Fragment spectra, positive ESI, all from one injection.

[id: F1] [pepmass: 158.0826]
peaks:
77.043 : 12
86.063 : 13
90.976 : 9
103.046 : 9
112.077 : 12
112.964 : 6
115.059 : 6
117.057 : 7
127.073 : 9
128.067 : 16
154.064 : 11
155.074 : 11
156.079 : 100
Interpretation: Ion formula probably C7H12NO3+. This scan alone may not settle the call. Some main peaks are unassigned, so the spectrum may be mixed. Eluted at 696 s.

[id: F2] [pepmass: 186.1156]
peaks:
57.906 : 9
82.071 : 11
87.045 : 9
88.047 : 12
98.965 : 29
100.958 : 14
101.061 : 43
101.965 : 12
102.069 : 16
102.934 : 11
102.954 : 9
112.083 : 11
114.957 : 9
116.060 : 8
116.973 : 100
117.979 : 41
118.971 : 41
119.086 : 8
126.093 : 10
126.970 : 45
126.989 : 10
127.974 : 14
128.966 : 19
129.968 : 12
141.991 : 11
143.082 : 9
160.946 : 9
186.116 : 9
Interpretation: Fragments with one fitting formula: 126.093 C7H12NO+. No formula scored well. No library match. Eluted at 832 s.

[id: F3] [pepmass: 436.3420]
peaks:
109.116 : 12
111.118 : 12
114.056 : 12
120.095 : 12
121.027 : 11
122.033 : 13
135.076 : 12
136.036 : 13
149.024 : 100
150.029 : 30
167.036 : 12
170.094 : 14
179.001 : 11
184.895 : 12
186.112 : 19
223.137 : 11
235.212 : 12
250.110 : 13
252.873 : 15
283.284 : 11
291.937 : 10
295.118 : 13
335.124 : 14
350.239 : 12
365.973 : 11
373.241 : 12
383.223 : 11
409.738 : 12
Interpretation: Ion formula probably C26H46NO4+. Some main peaks are unassigned, so the spectrum may be mixed. Eluted at 570 s.

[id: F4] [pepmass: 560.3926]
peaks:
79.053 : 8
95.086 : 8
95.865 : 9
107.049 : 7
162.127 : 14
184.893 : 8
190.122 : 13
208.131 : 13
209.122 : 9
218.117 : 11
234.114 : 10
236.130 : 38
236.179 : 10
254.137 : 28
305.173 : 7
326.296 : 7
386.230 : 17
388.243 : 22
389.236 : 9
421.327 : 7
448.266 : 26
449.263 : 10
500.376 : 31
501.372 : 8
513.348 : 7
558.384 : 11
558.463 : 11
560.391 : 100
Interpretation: C31H55NNaO6+; most likely C31H55NO6 as [M+Na]+. No structure assigned. This scan alone may not settle the call. Eluted at 566 s.
Peaks:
95.086: C7H11+
107.049: C7H7O+
234.114: C13H16NO3+
236.130: C13H18NO3+
386.230: C21H33NNaO4+
388.243: C21H35NNaO4+
448.266: C23H39NNaO6+
560.391: C31H55NNaO6+ precursor

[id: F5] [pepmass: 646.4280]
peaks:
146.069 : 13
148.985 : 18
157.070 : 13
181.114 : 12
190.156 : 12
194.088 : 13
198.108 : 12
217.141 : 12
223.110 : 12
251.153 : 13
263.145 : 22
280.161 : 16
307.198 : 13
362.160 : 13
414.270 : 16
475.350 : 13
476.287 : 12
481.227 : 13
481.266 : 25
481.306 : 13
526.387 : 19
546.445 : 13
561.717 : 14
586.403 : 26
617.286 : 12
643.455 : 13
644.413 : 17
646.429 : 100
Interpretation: Ion formula probably C35H61NNaO8+. This scan alone may not settle the call. Eluted at 567 s.
Peaks:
190.156: C11H21NNa+
217.141: C11H21O4+
263.145: C19H19O+
362.160: C17H25NNaO6+
546.445: C32H61NNaO4+ loss of C3O4
586.403: C33H57NNaO6+ loss of C2H4O2
646.429: C35H61NNaO8+ precursor

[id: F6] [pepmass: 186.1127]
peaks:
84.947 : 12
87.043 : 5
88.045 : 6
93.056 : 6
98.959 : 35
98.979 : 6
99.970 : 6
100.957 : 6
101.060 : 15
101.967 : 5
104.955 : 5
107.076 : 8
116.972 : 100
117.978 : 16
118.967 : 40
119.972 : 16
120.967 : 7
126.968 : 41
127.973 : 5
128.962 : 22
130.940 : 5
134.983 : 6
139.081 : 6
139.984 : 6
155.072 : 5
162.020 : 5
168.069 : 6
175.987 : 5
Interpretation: Likely inorganic or metal-containing ion. This scan alone may not settle the call. Eluted at 670 s.

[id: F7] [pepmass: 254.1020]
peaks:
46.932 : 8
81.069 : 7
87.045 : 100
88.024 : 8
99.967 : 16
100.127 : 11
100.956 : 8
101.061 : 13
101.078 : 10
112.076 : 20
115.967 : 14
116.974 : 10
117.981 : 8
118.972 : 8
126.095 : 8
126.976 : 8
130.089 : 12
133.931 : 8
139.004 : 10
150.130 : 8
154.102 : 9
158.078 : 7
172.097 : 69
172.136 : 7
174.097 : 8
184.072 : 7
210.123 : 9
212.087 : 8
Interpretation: C10H17NNaO5+; most likely C10H17NO5 as [M+Na]+. No structure assigned. Likely class: Carboxylic acids and derivatives. This scan alone may not settle the call. Eluted at 680 s.
Peaks:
87.045: C4H7O2+
101.061: C5H9O2+
112.076: C6H10NO+
158.078: C5H13NNaO3+ loss of C5H4O2
172.097: C8H14NO3+ loss of C2H3NaO2
Structure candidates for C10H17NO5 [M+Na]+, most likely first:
2-[acetyl(2-acetyloxyethyl)amino]ethyl acetate, CC(=O)OCCN(CCOC(C)=O)C(C)=O 37%
none of these 63%

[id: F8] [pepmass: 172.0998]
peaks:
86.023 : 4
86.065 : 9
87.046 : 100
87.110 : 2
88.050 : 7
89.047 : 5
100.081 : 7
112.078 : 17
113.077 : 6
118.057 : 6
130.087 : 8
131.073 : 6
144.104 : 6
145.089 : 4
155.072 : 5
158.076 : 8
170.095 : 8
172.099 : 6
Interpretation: Neutral losses: C2H4O2 to 112.078. Fragments with one fitting formula: 144.104 C7H14NO2+, 87.046 C4H7O2+. No formula scored well. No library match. Eluted at 840 s.

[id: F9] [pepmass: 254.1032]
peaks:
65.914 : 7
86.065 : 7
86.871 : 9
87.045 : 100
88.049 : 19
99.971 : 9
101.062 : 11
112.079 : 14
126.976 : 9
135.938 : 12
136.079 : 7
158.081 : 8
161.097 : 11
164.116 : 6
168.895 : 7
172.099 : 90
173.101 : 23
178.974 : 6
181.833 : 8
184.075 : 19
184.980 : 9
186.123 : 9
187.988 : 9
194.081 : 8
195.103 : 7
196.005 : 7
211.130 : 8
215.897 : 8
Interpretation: Fragments with one fitting formula: 87.045 C4H7O2+. Ranked ion formulas (unconfirmed): C12H16NO5+, score 0.47. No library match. Eluted at 808 s.

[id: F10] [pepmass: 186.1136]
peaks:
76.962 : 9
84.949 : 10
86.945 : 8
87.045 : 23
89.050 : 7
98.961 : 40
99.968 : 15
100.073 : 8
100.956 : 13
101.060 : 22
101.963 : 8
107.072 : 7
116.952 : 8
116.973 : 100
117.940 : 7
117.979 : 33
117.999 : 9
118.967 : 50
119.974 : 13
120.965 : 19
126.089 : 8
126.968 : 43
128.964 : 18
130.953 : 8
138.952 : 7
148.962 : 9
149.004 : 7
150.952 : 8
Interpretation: Ion formula probably C9H16NO3+. This spectrum alone may not be enough to confirm it. Some main peaks are unassigned, so the spectrum may be mixed. Eluted at 702 s.

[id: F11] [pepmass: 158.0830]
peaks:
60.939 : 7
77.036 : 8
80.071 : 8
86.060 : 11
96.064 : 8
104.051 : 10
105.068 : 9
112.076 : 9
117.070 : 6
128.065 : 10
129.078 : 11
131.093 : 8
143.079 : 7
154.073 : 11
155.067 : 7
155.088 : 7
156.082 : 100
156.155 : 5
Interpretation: Ion formula probably C7H12NO3+. This scan alone may not settle the call. Some main peaks are unassigned, so the spectrum may be mixed. Eluted at 758 s.

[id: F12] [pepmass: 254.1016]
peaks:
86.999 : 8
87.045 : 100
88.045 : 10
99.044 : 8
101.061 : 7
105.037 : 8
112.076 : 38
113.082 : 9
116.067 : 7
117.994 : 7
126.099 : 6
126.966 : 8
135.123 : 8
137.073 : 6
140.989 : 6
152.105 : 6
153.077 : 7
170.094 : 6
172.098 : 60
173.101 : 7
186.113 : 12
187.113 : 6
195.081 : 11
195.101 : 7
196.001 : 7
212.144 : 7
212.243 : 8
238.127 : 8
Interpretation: Tentatively 2-[acetyl(2-acetyloxyethyl)amino]ethyl acetate, CC(=O)OCCN(CCOC(C)=O)C(C)=O (C10H17NO5, [M+Na]+). This scan alone may not settle the call. Eluted at 745 s.
Peaks:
87.045: C4H7O2+
99.044: C5H7O2+
101.061: C5H9O2+
112.076: C6H10NO+
152.105: C7H15NNaO+
153.077: C5H13O5+
172.098: C8H14NO3+ loss of C2H3NaO2
186.113: C9H16NO3+ loss of CHNaO2
195.101: C9H16NaO3+ loss of CHNO2
Structure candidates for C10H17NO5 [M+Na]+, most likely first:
2-[acetyl(2-acetyloxyethyl)amino]ethyl acetate, CC(=O)OCCN(CCOC(C)=O)C(C)=O 59%
none of these 41%

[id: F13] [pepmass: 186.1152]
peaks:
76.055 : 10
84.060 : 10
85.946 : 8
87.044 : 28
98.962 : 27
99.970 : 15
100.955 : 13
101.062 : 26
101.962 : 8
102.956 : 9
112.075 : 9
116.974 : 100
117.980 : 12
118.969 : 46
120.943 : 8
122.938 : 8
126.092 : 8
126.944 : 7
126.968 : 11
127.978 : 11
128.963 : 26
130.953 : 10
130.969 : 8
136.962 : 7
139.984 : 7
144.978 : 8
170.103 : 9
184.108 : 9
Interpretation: Likely calcium adduct ion: CaC8H20NO+. Eluted at 800 s.

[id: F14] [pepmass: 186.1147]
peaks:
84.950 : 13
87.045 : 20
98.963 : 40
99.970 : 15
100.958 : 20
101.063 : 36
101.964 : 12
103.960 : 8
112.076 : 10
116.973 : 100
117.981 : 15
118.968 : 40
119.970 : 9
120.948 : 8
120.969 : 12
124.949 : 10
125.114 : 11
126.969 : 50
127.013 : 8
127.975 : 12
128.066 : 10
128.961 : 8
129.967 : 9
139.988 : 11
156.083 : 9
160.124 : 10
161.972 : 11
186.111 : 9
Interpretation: Likely calcium adduct ion: CaC8H20NO+. Eluted at 766 s.

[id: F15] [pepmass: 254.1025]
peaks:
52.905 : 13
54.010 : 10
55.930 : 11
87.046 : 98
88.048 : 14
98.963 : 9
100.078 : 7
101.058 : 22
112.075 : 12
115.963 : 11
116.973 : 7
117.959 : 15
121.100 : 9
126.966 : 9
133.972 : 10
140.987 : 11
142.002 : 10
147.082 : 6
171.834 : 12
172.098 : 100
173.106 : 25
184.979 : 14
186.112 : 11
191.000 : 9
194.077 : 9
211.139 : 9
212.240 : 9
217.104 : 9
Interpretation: C10H17NNaO5+; most likely C10H17NO5 as [M+Na]+. No structure assigned. Likely class: Carboxylic acids and derivatives. This scan alone may not settle the call. Eluted at 776 s.
Peaks:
87.046: C4H7O2+
100.078: C5H10NO+
101.058: C5H9O2+
172.098: C8H14NO3+ loss of C2H3NaO2
194.077: C8H13NNaO3+ loss of C2H4O2
Structure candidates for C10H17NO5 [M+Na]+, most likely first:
2-[acetyl(2-acetyloxyethyl)amino]ethyl acetate, CC(=O)OCCN(CCOC(C)=O)C(C)=O 32%
none of these 68%

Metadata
Source given for the study: environmental samples
Instrument: maXis
Preparation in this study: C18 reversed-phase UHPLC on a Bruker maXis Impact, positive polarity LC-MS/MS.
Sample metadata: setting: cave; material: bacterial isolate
Title: Cave Bacteria Metabolic Profiling
Keywords: Cave Bacteria
